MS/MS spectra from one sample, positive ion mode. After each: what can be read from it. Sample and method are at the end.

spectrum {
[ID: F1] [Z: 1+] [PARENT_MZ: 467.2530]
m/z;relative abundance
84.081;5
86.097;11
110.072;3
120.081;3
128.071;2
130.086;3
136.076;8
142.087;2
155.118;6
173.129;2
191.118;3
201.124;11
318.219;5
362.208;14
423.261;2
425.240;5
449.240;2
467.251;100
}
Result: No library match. Formula: undetermined. Fragments with one fitting formula: 173.129 C8H17N2O2+, 155.118 C8H15N2O+, 142.087 C7H12NO2+, 136.076 C8H10NO+, 130.086 C6H12NO2+, 128.071 C6H10NO2+, 120.081 C8H10N+, 110.072 C5H8N3+, 86.097 C5H12N+, 84.081 C5H10N+. Possible markers: 136.076 (tyrosine immonium), 120.081 (phenylalanine immonium), 110.072 (histidine immonium). Eluted at 124 s.

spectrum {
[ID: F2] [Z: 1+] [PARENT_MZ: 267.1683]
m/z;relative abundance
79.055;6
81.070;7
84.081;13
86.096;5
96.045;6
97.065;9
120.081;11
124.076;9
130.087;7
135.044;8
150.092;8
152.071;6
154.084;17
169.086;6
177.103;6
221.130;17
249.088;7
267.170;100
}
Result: C12H24N2NaO3+; most likely C12H24N2O3 as [M+Na]+. No structure assigned. Another ion of the same compound would help confirm this. (p = 0.75). Eluted at 125 s.
Annotated peaks: 267.170 C12H24N2NaO3+ (precursor); 169.086 C9H13O3+ loss of C3H11N2Na; 154.084 C6H13NNaO2+; 150.092 C9H12NO+; 135.044 C8H7O2+; 130.087 C6H12NO2+; 124.076 C7H10NO+; 120.081 C8H10N+; 97.065 C6H9O+; 96.045 C5H6NO+; 86.096 C5H12N+; 84.081 C5H10N+; 81.070 C6H9+; 79.055 C6H7+

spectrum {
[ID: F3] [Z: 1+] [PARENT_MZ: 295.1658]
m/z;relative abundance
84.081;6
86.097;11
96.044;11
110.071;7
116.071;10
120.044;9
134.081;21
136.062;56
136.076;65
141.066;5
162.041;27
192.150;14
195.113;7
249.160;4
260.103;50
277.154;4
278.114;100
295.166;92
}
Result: Ion formula C15H23N2O4+; adduct and structure open. This scan alone may not settle the call. Eluted at 126 s.

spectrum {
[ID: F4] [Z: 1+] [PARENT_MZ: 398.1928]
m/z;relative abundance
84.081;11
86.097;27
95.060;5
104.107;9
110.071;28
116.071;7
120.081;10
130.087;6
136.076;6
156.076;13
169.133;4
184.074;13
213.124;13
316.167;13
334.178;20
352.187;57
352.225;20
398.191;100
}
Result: Tentative composition C18H28N3O7+. (p = 0.72). Eluted at 126 s.
Annotated peaks: 398.191 C18H28N3O7+ (precursor); 352.187 C17H26N3O5+ loss of CH2O2; 334.178 C17H24N3O4+ loss of CH2O2 + H2O; 316.167 C17H22N3O3+ loss of CH6O4; 213.124 C10H17N2O3+; 184.074 C9H12O4+•; 169.133 C9H17N2O+; 156.076 C6H10N3O2+; 136.076 C8H10NO+; 130.087 C6H12NO2+; 120.081 C8H10N+; 116.071 C5H10NO2+; 110.071 C5H8N3+; 104.107 C5H14NO+; 95.060 C5H7N2+; 86.097 C5H12N+; 84.081 C5H10N+

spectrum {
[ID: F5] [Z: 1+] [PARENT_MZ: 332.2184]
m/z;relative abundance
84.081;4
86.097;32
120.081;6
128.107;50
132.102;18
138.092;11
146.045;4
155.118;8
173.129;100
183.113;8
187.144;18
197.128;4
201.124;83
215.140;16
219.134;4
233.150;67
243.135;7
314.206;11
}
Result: C15H30N3O5+; most likely C15H29N3O5 as [M+H]+. No structure assigned. Likely class: Polypeptides. (p = 1.00). Eluted at 126 s.
Chance of each structure for C15H29N3O5 [M+H]+: Val-Thr-Ile, CCC(C)C(NC(=O)C(NC(=O)C(N)C(C)C)C(C)O)C(=O)O: 0.08; Val-Thr-Leu, CC(C)CC(NC(=O)C(NC(=O)C(N)C(C)C)C(C)O)C(=O)O: 0.06; something else: 0.86
Annotated peaks: 243.135 C11H19N2O4+ loss of C4H11NO; 233.150 C10H21N2O4+ loss of C5H9NO; 219.134 C9H19N2O4+; 215.140 C10H19N2O3+; 201.124 C9H17N2O3+; 187.144 C9H19N2O2+; 183.113 C9H15N2O2+; 173.129 C8H17N2O2+; 155.118 C8H15N2O+; 138.092 C8H12NO+; 132.102 C6H14NO2+; 128.107 C7H14NO+; 120.081 C8H10N+; 86.097 C5H12N+; 84.081 C5H10N+

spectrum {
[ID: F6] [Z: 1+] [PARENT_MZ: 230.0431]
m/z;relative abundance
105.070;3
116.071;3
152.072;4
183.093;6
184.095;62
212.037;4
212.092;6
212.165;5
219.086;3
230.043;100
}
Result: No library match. Formula: undetermined. Fragments with one fitting formula: 116.071 C5H10NO2+, 105.070 C8H9+. Eluted at 128 s.

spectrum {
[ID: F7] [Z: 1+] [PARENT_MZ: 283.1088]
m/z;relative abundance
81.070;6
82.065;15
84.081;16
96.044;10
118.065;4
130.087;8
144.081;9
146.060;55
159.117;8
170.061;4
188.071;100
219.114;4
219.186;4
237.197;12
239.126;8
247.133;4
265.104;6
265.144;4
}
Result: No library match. Tentative formulas, best first: C16H15N2O3+ 0.22. Fragments with one fitting formula: 159.117 C12H15+, 144.081 C10H10N+, 130.087 C6H12NO2+, 96.044 C5H6NO+, 84.081 C5H10N+, 82.065 C5H8N+, 81.070 C6H9+. Possible markers: 84.081 (lysine or pipecolate immonium). Eluted at 131 s.

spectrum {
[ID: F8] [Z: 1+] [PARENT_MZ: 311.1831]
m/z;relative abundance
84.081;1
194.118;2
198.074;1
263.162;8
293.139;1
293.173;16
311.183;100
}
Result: Tentative composition C15H28NaO5+. (p = 0.78). Eluted at 133 s.
Annotated peaks: 311.183 C15H28NaO5+ (precursor); 293.173 C15H26NaO4+ loss of H2O; 263.162 C14H24NaO3+ loss of CH4O2

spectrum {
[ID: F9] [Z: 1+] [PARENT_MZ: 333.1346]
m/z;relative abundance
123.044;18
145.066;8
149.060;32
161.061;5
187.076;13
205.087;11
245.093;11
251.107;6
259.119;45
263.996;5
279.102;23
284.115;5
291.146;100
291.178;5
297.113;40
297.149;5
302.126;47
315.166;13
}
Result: Likely metal adduct ion. (p = 0.52). Eluted at 136 s.

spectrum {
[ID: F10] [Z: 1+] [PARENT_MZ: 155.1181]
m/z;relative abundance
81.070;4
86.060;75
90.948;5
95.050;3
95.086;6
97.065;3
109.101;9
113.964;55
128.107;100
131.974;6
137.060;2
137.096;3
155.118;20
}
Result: C8H15N2O+; most likely C8H14N2O as [M+H]+. No structure assigned. (p = 0.90). Eluted at 136 s.
Chance of each structure for C8H14N2O [M+H]+: 4-propan-2-ylmorpholine-3-carbonitrile, CC(C)N1CCOCC1C#N: 0.14; 2-methyl-2-morpholin-4-ylpropanenitrile, CC(C)(C#N)N1CCOCC1: 0.03; something else: 0.83
Annotated peaks: 155.118 C8H15N2O+ (precursor); 128.107 C7H14NO+ loss of HCN; 95.086 C7H11+ loss of CH4N2O; 86.060 C4H8NO+ loss of C4H7N

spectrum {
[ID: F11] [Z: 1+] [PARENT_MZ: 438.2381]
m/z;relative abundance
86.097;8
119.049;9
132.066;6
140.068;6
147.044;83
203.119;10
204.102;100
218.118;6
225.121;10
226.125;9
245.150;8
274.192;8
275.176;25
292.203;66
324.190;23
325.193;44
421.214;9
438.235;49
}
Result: [M+H]+ of C25H31N3O4; probably Dicoumaroyl Spermidine, O=C(C=Cc1ccc(O)cc1)NCCCCNCCCNC(=O)C=Cc1ccc(O)cc1 or a near isomer. (p = 0.78). Eluted at 137 s.
Chance of each structure for C25H31N3O4 [M+H]+: Dicoumaroyl Spermidine, O=C(C=Cc1ccc(O)cc1)NCCCCNCCCNC(=O)C=Cc1ccc(O)cc1: 0.36; O=C1CC(c2ccc(O)cc2)NCCCN(C(=O)C=Cc2ccc(O)cc2)CCCCN1: 0.12; something else: 0.52
Annotated peaks: 438.235 C25H32N3O4+ (precursor); 421.214 C25H29N2O4+ loss of NH3; 292.203 C16H26N3O2+; 275.176 C16H23N2O2+; 274.192 C16H24N3O+; 245.150 C11H21N2O4+; 218.118 C13H16NO2+; 204.102 C12H14NO2+; 203.119 C12H15N2O+; 147.044 C9H7O2+; 132.066 C5H10NO3+; 119.049 C8H7O+; 86.097 C5H12N+

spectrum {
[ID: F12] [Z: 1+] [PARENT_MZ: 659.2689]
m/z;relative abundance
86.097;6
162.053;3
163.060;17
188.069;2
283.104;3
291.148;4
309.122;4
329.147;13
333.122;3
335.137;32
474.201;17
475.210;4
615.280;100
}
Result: Tentative composition C33H40N4NaO9+. Likely class: Tetrapyrroles and derivatives. (p = 0.74). Eluted at 141 s.
Annotated peaks: 615.280 C32H40N4NaO7+ loss of CO2; 335.137 C18H20N2NaO3+; 309.122 C16H18N2NaO3+; 163.060 C6H11O5+; 86.097 C5H12N+

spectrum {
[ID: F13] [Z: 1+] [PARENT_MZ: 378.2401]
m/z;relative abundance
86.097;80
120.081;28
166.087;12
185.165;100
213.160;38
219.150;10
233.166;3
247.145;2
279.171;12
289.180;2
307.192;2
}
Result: Tentatively Ile-Val-Phe, CCC(C)C(N)C(=O)NC(C(=O)NC(Cc1ccccc1)C(=O)O)C(C)C or a related isomer (C20H31N3O4, [M+H]+). Likely class: Polypeptides. (p = 0.52). Eluted at 142 s.
Chance of each structure for C20H31N3O4 [M+H]+: Ile-Val-Phe, CCC(C)C(N)C(=O)NC(C(=O)NC(Cc1ccccc1)C(=O)O)C(C)C: 0.13; Leu-Val-Phe, CC(C)CC(N)C(=O)NC(C(=O)NC(Cc1ccccc1)C(=O)O)C(C)C: 0.10; Val-Leu-Phe, CC(C)CC(NC(=O)C(N)C(C)C)C(=O)NC(Cc1ccccc1)C(=O)O: 0.07; Val-Ile-Phe, CCC(C)C(NC(=O)C(N)C(C)C)C(=O)NC(Cc1ccccc1)C(=O)O: 0.06; something else: 0.64
Annotated peaks: 279.171 C15H23N2O3+ loss of C5H9NO; 219.150 C13H19N2O+; 213.160 C11H21N2O2+; 185.165 C10H21N2O+; 166.087 C9H12NO2+; 120.081 C8H10N+; 86.097 C5H12N+

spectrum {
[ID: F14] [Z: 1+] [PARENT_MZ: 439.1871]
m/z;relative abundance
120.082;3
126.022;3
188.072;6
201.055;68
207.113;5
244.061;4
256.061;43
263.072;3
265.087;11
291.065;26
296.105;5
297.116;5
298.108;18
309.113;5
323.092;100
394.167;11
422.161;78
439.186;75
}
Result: C24H27N2O6+; most likely C24H26N2O6 as [M+H]+. No structure assigned. (p = 0.83). Eluted at 144 s.
Annotated peaks: 439.186 C24H27N2O6+ (precursor); 422.161 C24H24NO6+ loss of NH3; 323.092 C19H15O5+; 309.113 C19H17O4+; 298.108 C17H16NO4+; 291.065 C18H11O4+; 265.087 C17H13O3+; 256.061 C14H10NO4+; 244.061 C13H10NO4+; 207.113 C11H15N2O2+; 201.055 C12H9O3+

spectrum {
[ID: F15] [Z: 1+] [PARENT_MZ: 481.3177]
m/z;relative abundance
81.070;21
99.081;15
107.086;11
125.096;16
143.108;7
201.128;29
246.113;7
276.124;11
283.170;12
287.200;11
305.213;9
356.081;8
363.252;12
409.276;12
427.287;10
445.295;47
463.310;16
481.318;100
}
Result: Tentatively Ecdysterone, CC(C)(O)CCC(O)C(C)(O)C1CCC2(O)C3=CC(=O)C4CC(O)C(O)CC4(C)C3CCC12C or a related isomer (C27H44O7, [M+H]+). Likely class: Steroids and steroid derivatives. (p = 0.52). Eluted at 152 s.
Chance of each structure for C27H44O7 [M+H]+: Ecdysterone, CC(C)(O)CCC(O)C(C)(O)C1CCC2(O)C3=CC(=O)C4CC(O)C(O)CC4(C)C3CCC12C: 0.20; 25S-Inokosterone, CC(CO)CCC(O)C(C)(O)C1CCC2(O)C3=CC(=O)C4CC(O)C(O)CC4(C)C3CCC12C: 0.09; something else: 0.71
Annotated peaks: 481.318 C27H45O7+ (precursor); 445.295 C27H41O5+ loss of 2 H2O; 409.276 C27H37O3+ loss of H8O4; 287.200 C19H27O2+; 201.128 C14H17O+; 143.108 C8H15O2+; 125.096 C8H13O+; 107.086 C8H11+; 99.081 C6H11O+; 81.070 C6H9+

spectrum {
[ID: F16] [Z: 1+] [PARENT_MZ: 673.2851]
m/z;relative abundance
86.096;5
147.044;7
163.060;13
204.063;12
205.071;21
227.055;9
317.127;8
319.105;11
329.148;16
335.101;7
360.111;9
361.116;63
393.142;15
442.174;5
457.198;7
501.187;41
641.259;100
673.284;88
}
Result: C34H42N4NaO9+; most likely C34H42N4O9 as [M+Na]+. No structure assigned. This scan alone may not settle the call. (p = 0.84). Eluted at 152 s.
Annotated peaks: 673.284 C34H42N4NaO9+ (precursor); 641.259 C33H38N4NaO8+ loss of CH4O; 442.174 C24H25N3NaO4+; 361.116 C19H18N2NaO4+; 360.111 C22H15N3NaO+; 335.101 C17H16N2NaO4+; 329.148 C16H22N2NaO4+; 317.127 C18H18N2NaO2+; 227.055 C10H11O6+; 204.063 C9H11NNaO3+; 163.060 C6H11O5+; 147.044 C9H7O2+; 86.096 C5H12N+

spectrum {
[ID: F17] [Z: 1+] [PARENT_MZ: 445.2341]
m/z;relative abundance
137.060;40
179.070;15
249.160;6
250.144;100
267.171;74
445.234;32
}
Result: [M+H]+ of C24H32N2O6; best candidate, uncertain: JBIR-94, COc1cc(CCC(=O)NCCCCNC(=O)CCc2ccc(O)c(OC)c2)ccc1O. Likely class: Phenols. (p = 0.68). Eluted at 159 s.
Chance of each structure for C24H32N2O6 [M+H]+: JBIR-94, COc1cc(CCC(=O)NCCCCNC(=O)CCc2ccc(O)c(OC)c2)ccc1O: 0.68; something else: 0.32
Annotated peaks: 445.234 C24H33N2O6+ (precursor); 267.171 C14H23N2O3+; 250.144 C14H20NO3+; 249.160 C14H21N2O2+; 179.070 C10H11O3+; 137.060 C8H9O2+

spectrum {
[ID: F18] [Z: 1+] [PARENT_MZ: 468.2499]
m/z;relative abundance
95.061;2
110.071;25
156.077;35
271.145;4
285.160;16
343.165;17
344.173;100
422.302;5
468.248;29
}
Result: Tentative composition C26H34N3O5+. The call may need more than this one scan. (p = 0.58). Eluted at 161 s.
Annotated peaks: 468.248 C26H34N3O5+ (precursor); 344.173 C19H24N2O4+•; 343.165 C19H23N2O4+; 285.160 C17H21N2O2+; 271.145 C16H19N2O2+; 156.077 C6H10N3O2+; 110.071 C5H8N3+

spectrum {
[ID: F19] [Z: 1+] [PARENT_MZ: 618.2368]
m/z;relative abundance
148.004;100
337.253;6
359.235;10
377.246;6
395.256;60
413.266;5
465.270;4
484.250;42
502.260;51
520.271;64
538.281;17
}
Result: Tentatively 3-Sulfocholyltaurine, CC(CCC(=O)NCCS(=O)(=O)O)C1CCC2C3C(O)CC4CC(OS(=O)(=O)O)CCC4(C)C3CC(O)C12C or a related isomer (C26H45NO10S2, [M+Na]+). Likely class: Steroids and steroid derivatives. (p = 0.52). Eluted at 165 s.
Chance of each structure for C26H45NO10S2 [M+Na]+: 3-Sulfocholyltaurine, CC(CCC(=O)NCCS(=O)(=O)O)C1CCC2C3C(O)CC4CC(OS(=O)(=O)O)CCC4(C)C3CC(O)C12C: 0.14; CC(CCC(=O)NCCS(=O)(=O)O)C1CCC2C3C(OS(=O)(=O)O)CC4CC(O)CCC4(C)C3CC(O)C12C: 0.09; CC(CCC(=O)NCCS(=O)(=O)O)C1CCC2C3C(OS(=O)(=O)O)C(O)C4CC(O)CCC4(C)C3CCC12C: 0.07; something else: 0.70
Annotated peaks: 538.281 C26H45NNaO7S+ loss of SO3; 520.271 C26H43NNaO6S+ loss of H2O4S; 502.260 C25H42O8S+•; 484.250 C25H40O7S+•; 413.266 C24H38NaO4+

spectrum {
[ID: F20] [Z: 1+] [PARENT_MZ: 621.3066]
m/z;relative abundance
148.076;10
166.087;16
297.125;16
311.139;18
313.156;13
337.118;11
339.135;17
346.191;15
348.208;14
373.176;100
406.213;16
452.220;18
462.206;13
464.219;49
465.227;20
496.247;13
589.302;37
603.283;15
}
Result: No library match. Formula: undetermined. Fragments with one fitting formula: 166.087 C9H12NO2+. Eluted at 172 s.

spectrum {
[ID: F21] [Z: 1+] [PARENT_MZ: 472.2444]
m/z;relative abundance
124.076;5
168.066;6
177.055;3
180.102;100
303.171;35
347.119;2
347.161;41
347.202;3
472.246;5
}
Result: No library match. Tentative formulas, best first: C21H40NNaO7P+ 0.37; C25H34N3O6+ 0.29. Fragments with one fitting formula: 168.066 C8H10NO3+, 124.076 C7H10NO+. Eluted at 175 s.

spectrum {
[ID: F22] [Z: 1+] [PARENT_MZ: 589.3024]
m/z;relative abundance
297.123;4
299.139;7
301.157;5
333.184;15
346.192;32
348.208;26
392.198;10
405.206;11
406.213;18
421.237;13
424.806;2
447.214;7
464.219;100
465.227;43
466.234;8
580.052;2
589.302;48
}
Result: C33H41N4O6+; most likely C33H40N4O6 as [M+H]+. No structure assigned. Likely class: Tetrapyrroles and derivatives. (p = 0.83). Eluted at 207 s.
Chance of each structure for C33H40N4O6 [M+H]+: CC=C1C(=CC2=NC(=Cc3[nH]c(CC4NC(=O)C(CC)=C4C)c(C)c3CCC(=O)O)C(CCC(=O)O)=C2C)NC(=O)C1C (in silico): 0.10; something else: 0.90
Annotated peaks: 589.302 C33H41N4O6+ (precursor); 466.234 C26H32N3O5+; 464.219 C26H30N3O5+; 421.237 C27H33O4+; 406.213 C24H28N3O3+; 405.206 C26H29O4+; 392.198 C23H26N3O3+; 348.208 C22H26N3O+; 346.192 C22H24N3O+; 333.184 C21H23N3O+•; 299.139 C17H19N2O3+

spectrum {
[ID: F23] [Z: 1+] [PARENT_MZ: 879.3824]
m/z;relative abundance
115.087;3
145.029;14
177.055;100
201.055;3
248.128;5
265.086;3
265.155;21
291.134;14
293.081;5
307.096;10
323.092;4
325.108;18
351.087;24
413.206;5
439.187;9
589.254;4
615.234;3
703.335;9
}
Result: C48H55N4O12+; most likely C48H54N4O12 as [M+H]+. No structure assigned. (p = 0.88). Eluted at 224 s.
Annotated peaks: 703.335 C38H47N4O9+; 439.187 C24H27N2O6+; 351.087 C20H15O6+; 307.096 C19H15O4+; 293.081 C18H13O4+; 291.134 C15H19N2O4+; 265.155 C14H21N2O3+; 248.128 C14H18NO3+; 177.055 C10H9O3+; 145.029 C9H5O2+

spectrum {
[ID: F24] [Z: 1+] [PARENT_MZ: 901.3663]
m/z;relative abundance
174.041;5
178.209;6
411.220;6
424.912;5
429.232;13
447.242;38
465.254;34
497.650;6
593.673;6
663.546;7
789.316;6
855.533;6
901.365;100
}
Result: Tentative composition C48H54N4NaO12+. Another ion of the same compound would help confirm this. (p = 0.73). Eluted at 228 s.
Annotated peaks: 901.365 C48H54N4NaO12+ (precursor); 174.041 C7H7N2NaO2+•

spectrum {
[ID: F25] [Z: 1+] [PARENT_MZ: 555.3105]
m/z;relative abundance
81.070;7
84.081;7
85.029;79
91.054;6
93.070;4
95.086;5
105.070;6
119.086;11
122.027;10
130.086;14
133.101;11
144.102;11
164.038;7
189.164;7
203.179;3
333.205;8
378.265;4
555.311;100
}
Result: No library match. Tentative formulas, best first: C28H47N2O7S+ 0.62. Assuming C28H47N2O7S+: peaks explained: 378.265 C22H36NO4+, 333.205 C20H29O4+, 203.179 C15H23+, 189.164 C14H21+, 164.038 C5H10NO3S+, 144.102 C7H14NO2+, 133.101 C10H13+, 130.086 C6H12NO2+, 122.027 C3H8NO2S+, 119.086 C9H11+, 105.070 C8H9+, 95.086 C7H11+, 93.070 C7H9+, 91.054 C7H7+, 85.029 C4H5O2+, 84.081 C5H10N+, 81.070 C6H9+. Eluted at 247 s.

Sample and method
Source: Mus musculus
Acquired on: Q Exactive
Preparation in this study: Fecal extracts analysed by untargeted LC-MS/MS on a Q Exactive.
Study design: Fecal metabolomics of mice on normal chow or high-fat diet, given a bile salt hydrolase (BSH) treatment, an inactive BSH control, or a vehicle. The design tests how BSH activity and diet change the fecal metabolome.
Treatment: BSH active (BSH+)
Medium: normal chow diet
Material: feces
Dataset: BSH diet mouse fecal QE
Keywords: bile, bile salt hydrolase, diet, fecal
Accession: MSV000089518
